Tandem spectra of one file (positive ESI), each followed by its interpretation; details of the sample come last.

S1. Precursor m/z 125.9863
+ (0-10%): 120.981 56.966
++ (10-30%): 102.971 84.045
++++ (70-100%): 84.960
Likely calcium adduct ion: CaC3H4NO2+. (p = 0.65). Retention 184 s.

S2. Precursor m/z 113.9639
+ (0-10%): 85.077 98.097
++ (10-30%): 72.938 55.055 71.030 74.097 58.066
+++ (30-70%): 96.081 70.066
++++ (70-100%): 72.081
Unknown. Retention 181 s.

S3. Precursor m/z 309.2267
+ (0-10%): 90.977 80.948 60.053 164.920 174.938 106.951 274.198
++ (10-30%): 117.091 [C6H13O2+] 57.034 [C3H5O+]
++++ (70-100%): 59.050 [C3H7O+]
[M+H]+ of C15H32O6; best candidate, uncertain: PPG (5), CC(O)COC(C)COC(C)COC(C)COC(C)CO. A better scan would help confirm this. (p = 0.53). Retention 185 s.
Candidates for C15H32O6 [M+H]+, with the chance of each: PPG (5), CC(O)COC(C)COC(C)COC(C)COC(C)CO 0.53; CC(O)COC(C)COCC(C)OCC(C)OCC(C)O 0.06; something else 0.41

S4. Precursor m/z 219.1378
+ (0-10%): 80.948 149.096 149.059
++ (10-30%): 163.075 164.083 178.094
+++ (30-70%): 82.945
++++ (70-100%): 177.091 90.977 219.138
Likely formula C14H18O2 ([M+H]+, ion C14H19O2+). Retention 179 s.

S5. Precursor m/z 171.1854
+ (0-10%): 89.071 72.081 [C4H10N+ (loss of C6H13N)] 128.143 [C8H18N+ (loss of C2H5N)] 148.977 109.101 101.116
++ (10-30%): 113.107 [C6H13N2+ (loss of C4H10)] 171.185 [precursor]
+++ (30-70%): 142.146
++++ (70-100%): 100.112 [C6H14N+ (loss of C4H9N)]
Likely formula C10H22N2 ([M+H]+, ion C10H23N2+). (p = 0.89). Retention 182 s.
Candidates for C10H22N2 [M+H]+, with the chance of each: N,N,N',N'-tetraethylethene-1,2-diamine, CCN(C=CN(CC)CC)CC 0.17; something else 0.83

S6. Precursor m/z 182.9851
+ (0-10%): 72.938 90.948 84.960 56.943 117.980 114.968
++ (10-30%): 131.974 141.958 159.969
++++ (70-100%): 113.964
Likely inorganic or metal-containing ion. (p = 0.80). Retention 175 s.

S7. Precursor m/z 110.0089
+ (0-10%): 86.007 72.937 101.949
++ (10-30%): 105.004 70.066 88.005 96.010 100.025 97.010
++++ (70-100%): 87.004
Likely magnesium adduct ion: MgC3H4NO2+. (p = 0.94). Retention 182 s.

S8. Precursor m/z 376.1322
+ (0-10%): 195.125 [C11H17NO2+•] 136.076 [C8H10NO+] 150.091 [C9H12NO+]
++ (10-30%): 258.079 210.112 [C11H16NO3+] 240.113 [C14H14N3O+] 73.065 [C4H9O+] 312.170
+++ (30-70%): 119.060 [C7H7N2+]
++++ (70-100%): 376.132 [precursor]
[M+H]+ of C18H21N3O4S; best candidate, uncertain: COCCCOc1ccnc(CS(=O)(=O)c2nc3ccccc3[nH]2)c1C. Class: Benzimidazoles. (p = 0.67). Retention 181 s.
Candidates for C18H21N3O4S [M+H]+, with the chance of each: COCCCOc1ccnc(CS(=O)(=O)c2nc3ccccc3[nH]2)c1C 0.67; COCCCOc1cc[n+]([O-])c(CS(=O)c2nc3ccccc3[nH]2)c1C 0.16; something else 0.17

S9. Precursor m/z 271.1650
++ (10-30%): 142.122 [C8H16NO+] 135.003 101.071 [C4H9N2O+] 97.101 [C7H13+]
+++ (30-70%): 90.977 147.076 [C5H11N2O3+] 129.066 [C5H9N2O2+] 125.096 [C8H13O+] 84.045 [C4H6NO+]
++++ (70-100%): 130.050 [C5H8NO3+]
Probably FA 8:1 amide of glutamine, C13H22N2O4, as [M+H]+. (p = 0.77). Retention 179 s.

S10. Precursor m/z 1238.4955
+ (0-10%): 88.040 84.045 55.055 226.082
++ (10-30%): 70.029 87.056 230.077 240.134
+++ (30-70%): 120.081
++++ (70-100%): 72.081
Low-mass fragments fit 120.081 C8H10N+, 88.040 C3H6NO2+, 87.056 C3H7N2O+, 84.045 C4H6NO+. Commonly read as 120.081 (phenylalanine immonium), though other structures fit. Retention 187 s.

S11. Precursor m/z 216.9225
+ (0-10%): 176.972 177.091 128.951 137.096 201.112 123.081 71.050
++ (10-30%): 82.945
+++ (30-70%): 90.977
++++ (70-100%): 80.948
Likely salt cluster ion: C2O2ClF3Na3+. (p = 0.97). Retention 175 s.

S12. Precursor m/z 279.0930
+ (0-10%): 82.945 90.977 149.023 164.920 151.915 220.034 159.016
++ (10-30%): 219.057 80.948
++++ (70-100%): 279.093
The ion is C18H16OP+. A better scan would help confirm this. Retention 183 s.

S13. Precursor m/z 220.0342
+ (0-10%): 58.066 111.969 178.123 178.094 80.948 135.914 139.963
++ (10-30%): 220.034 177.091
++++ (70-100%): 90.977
Likely inorganic or metal-containing ion. (p = 0.80). Retention 183 s.

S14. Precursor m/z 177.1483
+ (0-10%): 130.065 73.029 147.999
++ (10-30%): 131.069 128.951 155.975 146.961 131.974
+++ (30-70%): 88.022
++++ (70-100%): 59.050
Tentative composition C9H21O3+. Much of the strong signal is not assigned to this ion. Retention 183 s.

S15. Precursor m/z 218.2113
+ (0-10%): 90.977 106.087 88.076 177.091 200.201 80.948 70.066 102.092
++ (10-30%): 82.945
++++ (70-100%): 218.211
The ion is C12H28NO2+. Retention 186 s.

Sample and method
Species: Homo sapiens
Instrument: Q Exactive
Study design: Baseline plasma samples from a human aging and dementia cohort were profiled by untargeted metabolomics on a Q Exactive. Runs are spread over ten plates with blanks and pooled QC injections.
Material: blood plasma
Study: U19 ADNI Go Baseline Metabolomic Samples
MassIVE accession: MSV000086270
